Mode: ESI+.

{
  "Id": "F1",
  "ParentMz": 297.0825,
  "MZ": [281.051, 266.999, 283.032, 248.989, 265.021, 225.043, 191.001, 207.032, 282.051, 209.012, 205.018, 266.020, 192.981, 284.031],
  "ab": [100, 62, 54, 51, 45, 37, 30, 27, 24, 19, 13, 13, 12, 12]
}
Best ion formula, uncertain: C12H13F3N2NaO2+. A better scan would help confirm this. Some main peaks are unassigned, so the spectrum may be mixed. Observed at 6.3 min.

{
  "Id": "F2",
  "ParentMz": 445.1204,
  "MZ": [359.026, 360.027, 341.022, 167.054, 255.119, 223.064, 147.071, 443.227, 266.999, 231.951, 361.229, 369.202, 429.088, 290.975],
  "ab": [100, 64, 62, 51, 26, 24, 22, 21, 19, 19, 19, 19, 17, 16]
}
Best ion formula, uncertain: C23H20F3N2O2S+. This ion alone may not settle the call. Observed at 6.3 min.

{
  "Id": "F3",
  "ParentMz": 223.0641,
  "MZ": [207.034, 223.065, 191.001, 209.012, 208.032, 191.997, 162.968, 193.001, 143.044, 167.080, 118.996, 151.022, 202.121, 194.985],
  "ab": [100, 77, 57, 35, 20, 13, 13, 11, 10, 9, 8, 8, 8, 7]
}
Best ion formula, uncertain: C9H19S3+. A better scan would help confirm this. Observed at 6.0 min.

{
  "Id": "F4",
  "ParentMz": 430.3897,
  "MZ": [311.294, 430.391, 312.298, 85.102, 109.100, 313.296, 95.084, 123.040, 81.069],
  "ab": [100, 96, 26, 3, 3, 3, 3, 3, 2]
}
Tentatively bis(2-hydroxyethyl)-methyl-(2-octadecanoyloxyethyl)azanium, CCCCCCCCCCCCCCCCCC(=O)OCC[N+](C)(CCO)CCO or a related isomer (C25H52NO4, [M]+). Observed at 6.0 min.
Structure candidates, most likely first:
- bis(2-hydroxyethyl)-methyl-(2-octadecanoyloxyethyl)azanium, CCCCCCCCCCCCCCCCCC(=O)OCC[N+](C)(CCO)CCO as [M]+: 0.59
- 2-(2-prop-2-enoxyethoxy)ethyl octadecanoate, C=CCOCCOCCOC(=O)CCCCCCCCCCCCCCCCC as [M+NH4]+: 0.04
- 2-[2-[2-(methylamino)ethoxy]ethoxy]ethyl octadecanoate, CCCCCCCCCCCCCCCCCC(=O)OCCOCCOCCNC as [M+H]+: 0.03
- other: 0.34
Annotated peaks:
- 311.294 C20H39O2+
- 430.391 C25H52NO4+ precursor

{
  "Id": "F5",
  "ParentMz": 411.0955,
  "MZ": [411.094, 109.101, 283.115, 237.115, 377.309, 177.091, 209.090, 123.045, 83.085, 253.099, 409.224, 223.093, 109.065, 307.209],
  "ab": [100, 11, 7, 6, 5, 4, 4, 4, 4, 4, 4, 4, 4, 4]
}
Small ions: 123.045 C7H7O2+, 109.101 C8H13+. Formula: undetermined. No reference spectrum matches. Observed at 6.0 min.

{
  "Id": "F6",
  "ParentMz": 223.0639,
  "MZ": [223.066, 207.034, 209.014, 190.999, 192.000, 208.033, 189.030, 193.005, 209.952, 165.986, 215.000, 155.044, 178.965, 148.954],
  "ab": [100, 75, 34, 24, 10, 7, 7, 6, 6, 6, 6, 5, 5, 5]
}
Best ion formula, uncertain: C9H19S3+. A better scan would help confirm this. Observed at 5.9 min.
Structure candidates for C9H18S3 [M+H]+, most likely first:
- Trithioacetone, CC1(C)SC(C)(C)SC(C)(C)S1: 0.31
- other: 0.69
Annotated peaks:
- 207.034 C8H15S3+ (CH4 lost)
- 223.066 C9H19S3+ precursor

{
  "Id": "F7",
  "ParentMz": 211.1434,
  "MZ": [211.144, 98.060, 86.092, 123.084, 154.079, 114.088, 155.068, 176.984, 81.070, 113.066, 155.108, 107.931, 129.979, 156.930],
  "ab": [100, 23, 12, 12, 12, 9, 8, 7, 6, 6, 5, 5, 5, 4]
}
Composition C11H19N2O2+; not identified further. A better scan would help confirm this. Observed at 6.3 min.

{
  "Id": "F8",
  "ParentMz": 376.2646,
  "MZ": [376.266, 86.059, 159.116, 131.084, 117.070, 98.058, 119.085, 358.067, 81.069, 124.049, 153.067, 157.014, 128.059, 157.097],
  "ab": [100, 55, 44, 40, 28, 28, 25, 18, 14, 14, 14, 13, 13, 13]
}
Composition C26H34NO+; not identified further. A better scan would help confirm this. Observed at 6.0 min.

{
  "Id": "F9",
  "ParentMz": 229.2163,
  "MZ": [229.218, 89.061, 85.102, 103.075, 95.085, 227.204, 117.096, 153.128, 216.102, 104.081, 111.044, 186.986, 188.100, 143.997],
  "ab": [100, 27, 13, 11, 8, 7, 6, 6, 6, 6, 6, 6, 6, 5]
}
Likely formula C14H28O2 ([M+H]+, ion C14H29O2+). Observed at 6.2 min.

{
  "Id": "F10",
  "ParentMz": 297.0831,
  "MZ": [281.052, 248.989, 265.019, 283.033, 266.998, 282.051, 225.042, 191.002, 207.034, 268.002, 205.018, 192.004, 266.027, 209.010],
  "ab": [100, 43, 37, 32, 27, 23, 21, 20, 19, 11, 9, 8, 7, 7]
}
Best ion formula, uncertain: C12H13F3N2NaO2+. A better scan would help confirm this. Some main peaks are unassigned, so the spectrum may be mixed. Observed at 6.3 min.

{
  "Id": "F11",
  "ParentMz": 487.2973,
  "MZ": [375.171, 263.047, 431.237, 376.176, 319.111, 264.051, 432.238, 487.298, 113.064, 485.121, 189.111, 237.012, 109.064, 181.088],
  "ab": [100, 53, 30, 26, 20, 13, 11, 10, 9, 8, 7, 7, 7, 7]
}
Best ion formula, uncertain: C29H44O4P+. Observed at 6.2 min.
Structure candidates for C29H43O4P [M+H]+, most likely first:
- CC(C)(C)c1cc2c(c(C(C)(C)C)c1)OP(=O)(O)Oc1c(cc(C(C)(C)C)cc1C(C)(C)C)C2: 0.38
- other: 0.62
Annotated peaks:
- 263.047 C13H12O4P+
- 319.111 C17H20O4P+
- 375.171 C21H28O4P+
- 431.237 C25H36O4P+ (C4H8 lost)
- 487.298 C29H44O4P+ precursor

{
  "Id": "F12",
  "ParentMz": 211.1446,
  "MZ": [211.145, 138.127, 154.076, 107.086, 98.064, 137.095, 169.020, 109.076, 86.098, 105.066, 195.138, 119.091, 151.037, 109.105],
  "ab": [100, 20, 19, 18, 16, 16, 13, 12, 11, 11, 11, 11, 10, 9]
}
Likely formula C11H18N2O2 ([M+H]+, ion C11H19N2O2+). Observed at 6.2 min.

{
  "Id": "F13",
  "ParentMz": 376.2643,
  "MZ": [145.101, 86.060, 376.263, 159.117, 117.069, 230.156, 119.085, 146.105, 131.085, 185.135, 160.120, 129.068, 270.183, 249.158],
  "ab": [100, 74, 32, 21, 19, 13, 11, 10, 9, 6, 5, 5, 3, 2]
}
Best ion formula, uncertain: C26H34NO+. Observed at 6.0 min.
Annotated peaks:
- 86.060 C4H8NO+
- 117.069 C9H9+
- 119.085 C9H11+
- 131.085 C10H11+
- 145.101 C11H13+
- 159.117 C12H15+
- 376.263 C26H34NO+ precursor

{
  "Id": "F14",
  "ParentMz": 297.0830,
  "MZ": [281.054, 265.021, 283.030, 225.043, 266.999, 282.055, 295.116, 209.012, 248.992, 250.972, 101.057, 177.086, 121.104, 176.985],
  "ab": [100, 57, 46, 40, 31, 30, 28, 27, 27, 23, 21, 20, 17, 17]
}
Best ion formula, uncertain: C12H13F3N2NaO2+. A better scan would help confirm this. Some main peaks are unassigned, so the spectrum may be mixed. Observed at 6.0 min.

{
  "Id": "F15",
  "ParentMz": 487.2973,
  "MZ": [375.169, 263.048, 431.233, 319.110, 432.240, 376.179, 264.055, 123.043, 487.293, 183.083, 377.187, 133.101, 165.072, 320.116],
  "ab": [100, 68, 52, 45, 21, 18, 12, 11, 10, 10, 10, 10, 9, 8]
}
Likely formula C29H43O4P ([M+H]+, ion C29H44O4P+). A better scan would help confirm this. Observed at 6.2 min.
Structure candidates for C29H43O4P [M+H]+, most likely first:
- CC(C)(C)c1cc2c(c(C(C)(C)C)c1)OP(=O)(O)Oc1c(cc(C(C)(C)C)cc1C(C)(C)C)C2: 0.43
- other: 0.57
Annotated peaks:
- 133.101 C10H13+
- 264.055 C13H13O4P+•
- 319.110 C17H20O4P+
- 376.179 C21H29O4P+•
- 377.187 C21H30O4P+
- 431.233 C25H36O4P+ (C4H8 lost)
- 487.293 C29H44O4P+ precursor

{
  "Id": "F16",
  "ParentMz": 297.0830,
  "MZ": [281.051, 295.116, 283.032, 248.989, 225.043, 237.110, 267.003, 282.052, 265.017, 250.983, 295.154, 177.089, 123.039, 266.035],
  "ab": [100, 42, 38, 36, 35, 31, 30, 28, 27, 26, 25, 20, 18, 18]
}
Best ion formula, uncertain: C12H13F3N2NaO2+. A better scan would help confirm this. Some main peaks are unassigned, so the spectrum may be mixed. Observed at 6.0 min.

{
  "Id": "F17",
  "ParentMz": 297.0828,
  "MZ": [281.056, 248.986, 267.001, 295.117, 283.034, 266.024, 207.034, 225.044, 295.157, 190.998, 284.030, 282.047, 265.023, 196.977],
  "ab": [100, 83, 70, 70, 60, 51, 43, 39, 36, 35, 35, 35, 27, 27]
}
Best ion formula, uncertain: C12H13F3N2NaO2+. A better scan would help confirm this. Some main peaks are unassigned, so the spectrum may be mixed. Observed at 6.2 min.

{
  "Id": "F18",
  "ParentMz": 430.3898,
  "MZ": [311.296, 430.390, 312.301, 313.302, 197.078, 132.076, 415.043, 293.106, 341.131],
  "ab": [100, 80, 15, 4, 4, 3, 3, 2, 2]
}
Composition C25H52NO4+; not identified further. A better scan would help confirm this. Observed at 6.0 min.
Structure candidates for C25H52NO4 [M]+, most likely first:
- bis(2-hydroxyethyl)-methyl-(2-octadecanoyloxyethyl)azanium, CCCCCCCCCCCCCCCCCC(=O)OCC[N+](C)(CCO)CCO: 0.35
- other: 0.65
Annotated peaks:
- 311.296 C20H39O2+
- 430.390 C25H52NO4+ precursor

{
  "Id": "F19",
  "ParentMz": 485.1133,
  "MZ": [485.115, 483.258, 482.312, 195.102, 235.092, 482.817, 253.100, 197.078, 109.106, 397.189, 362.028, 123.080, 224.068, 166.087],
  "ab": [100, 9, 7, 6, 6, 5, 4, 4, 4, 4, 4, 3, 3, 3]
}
Best ion formula, uncertain: C23H21F3N2NaO3S+. This ion alone may not settle the call. Observed at 6.4 min.
Annotated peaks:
- 166.087 C9H12NO2+
- 362.028 C18H10FNNaO3S+
- 485.115 C23H21F3N2NaO3S+ precursor

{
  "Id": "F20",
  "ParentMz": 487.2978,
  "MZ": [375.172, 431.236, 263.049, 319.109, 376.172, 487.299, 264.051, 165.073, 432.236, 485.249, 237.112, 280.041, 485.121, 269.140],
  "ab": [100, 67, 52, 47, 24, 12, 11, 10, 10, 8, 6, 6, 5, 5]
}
Likely formula C29H43O4P ([M+H]+, ion C29H44O4P+). A better scan would help confirm this. Observed at 6.2 min.
Structure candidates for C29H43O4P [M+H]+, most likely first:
- CC(C)(C)c1cc2c(c(C(C)(C)C)c1)OP(=O)(O)Oc1c(cc(C(C)(C)C)cc1C(C)(C)C)C2: 0.41
- C=CC(C)(C)c1ccc(OP(=O)(O)Oc2ccc(C(C)(C)C)cc2C(C)(C)C)c(C(C)(C)C)c1: 0.04
- other: 0.55
Annotated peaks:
- 319.109 C17H20O4P+
- 375.172 C21H28O4P+
- 431.236 C25H36O4P+ (C4H8 lost)
- 487.299 C29H44O4P+ precursor

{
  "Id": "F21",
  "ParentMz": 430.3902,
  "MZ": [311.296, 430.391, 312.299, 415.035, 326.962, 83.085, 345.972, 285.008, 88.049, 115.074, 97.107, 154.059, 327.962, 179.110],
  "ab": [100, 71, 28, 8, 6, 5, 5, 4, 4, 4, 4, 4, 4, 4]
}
Best ion formula, uncertain: C25H52NO4+. Observed at 6.0 min.
Annotated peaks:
- 83.085 C6H11+
- 311.296 C20H39O2+
- 430.391 C25H52NO4+ precursor

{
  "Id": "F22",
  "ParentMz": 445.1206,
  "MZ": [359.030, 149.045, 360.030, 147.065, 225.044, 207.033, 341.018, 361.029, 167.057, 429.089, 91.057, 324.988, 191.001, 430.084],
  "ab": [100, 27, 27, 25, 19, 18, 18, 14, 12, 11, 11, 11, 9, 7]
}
Best ion formula, uncertain: C23H20F3N2O2S+. This ion alone may not settle the call. Observed at 6.3 min.

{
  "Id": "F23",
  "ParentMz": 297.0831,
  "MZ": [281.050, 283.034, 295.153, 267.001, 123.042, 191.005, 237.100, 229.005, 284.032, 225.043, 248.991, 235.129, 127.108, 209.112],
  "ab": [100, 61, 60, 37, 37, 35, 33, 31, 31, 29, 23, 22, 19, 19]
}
Best ion formula, uncertain: C12H13F3N2NaO2+. A better scan would help confirm this. Some main peaks are unassigned, so the spectrum may be mixed. Observed at 6.4 min.

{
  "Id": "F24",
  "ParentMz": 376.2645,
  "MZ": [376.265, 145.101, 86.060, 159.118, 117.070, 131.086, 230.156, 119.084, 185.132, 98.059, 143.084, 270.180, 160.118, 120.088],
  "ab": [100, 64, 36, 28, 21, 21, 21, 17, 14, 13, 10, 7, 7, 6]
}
Likely formula C26H33NO ([M+H]+, ion C26H34NO+). Observed at 6.0 min.
Annotated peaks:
- 86.060 C4H8NO+
- 117.070 C9H9+
- 131.086 C10H11+
- 145.101 C11H13+
- 159.118 C12H15+
- 185.132 C14H17+
- 230.156 C15H20NO+
- 376.265 C26H34NO+ precursor

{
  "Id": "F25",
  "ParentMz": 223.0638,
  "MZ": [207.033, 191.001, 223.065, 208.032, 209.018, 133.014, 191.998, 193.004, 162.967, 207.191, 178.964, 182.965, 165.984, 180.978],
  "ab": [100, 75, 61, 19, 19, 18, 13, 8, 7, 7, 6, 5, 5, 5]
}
Best ion formula, uncertain: C9H19S3+. A better scan would help confirm this. Observed at 6.0 min.

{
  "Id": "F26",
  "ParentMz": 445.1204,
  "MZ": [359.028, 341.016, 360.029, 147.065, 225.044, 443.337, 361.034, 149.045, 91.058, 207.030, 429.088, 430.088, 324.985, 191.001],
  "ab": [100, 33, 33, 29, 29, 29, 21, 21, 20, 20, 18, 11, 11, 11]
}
Best ion formula, uncertain: C23H20F3N2O2S+. This ion alone may not settle the call. Some main peaks are unassigned, so the spectrum may be mixed. Observed at 6.3 min.

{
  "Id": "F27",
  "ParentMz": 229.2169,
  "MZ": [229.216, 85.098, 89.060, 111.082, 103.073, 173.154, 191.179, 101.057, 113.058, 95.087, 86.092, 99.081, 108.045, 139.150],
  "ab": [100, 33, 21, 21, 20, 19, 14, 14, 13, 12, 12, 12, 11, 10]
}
Best ion formula, uncertain: C14H29O2+. Observed at 6.2 min.

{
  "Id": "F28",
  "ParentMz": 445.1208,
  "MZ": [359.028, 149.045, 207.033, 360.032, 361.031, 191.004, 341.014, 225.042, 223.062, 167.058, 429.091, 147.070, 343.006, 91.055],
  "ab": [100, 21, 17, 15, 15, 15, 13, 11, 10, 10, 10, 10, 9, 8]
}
Best ion formula, uncertain: C23H20F3N2O2S+. This ion alone may not settle the call. Some main peaks are unassigned, so the spectrum may be mixed. Observed at 6.3 min.

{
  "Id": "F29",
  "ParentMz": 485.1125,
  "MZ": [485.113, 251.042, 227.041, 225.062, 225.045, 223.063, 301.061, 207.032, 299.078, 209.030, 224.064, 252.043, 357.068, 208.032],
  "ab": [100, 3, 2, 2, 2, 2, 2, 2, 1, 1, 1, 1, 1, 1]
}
Best ion formula, uncertain: C23H21F3N2NaO3S+. This ion alone may not settle the call. Observed at 6.3 min.
Annotated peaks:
- 209.030 C8H5F3N2Na+
- 485.113 C23H21F3N2NaO3S+ precursor

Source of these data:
Source: Slackia isoflavoniconvertens
Mass spectrometer: maXis
Study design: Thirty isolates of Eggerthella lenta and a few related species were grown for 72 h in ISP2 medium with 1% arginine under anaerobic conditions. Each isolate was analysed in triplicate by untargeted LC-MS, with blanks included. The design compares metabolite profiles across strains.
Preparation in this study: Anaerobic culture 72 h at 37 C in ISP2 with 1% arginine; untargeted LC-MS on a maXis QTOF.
Strain: OB21GAM31
Method: maXis
Setting: anaerobic, 37 C
Time: 72 h
Medium: ISP2 with 1% arginine
Title: UCSF E lenta cultures of 30 isolates
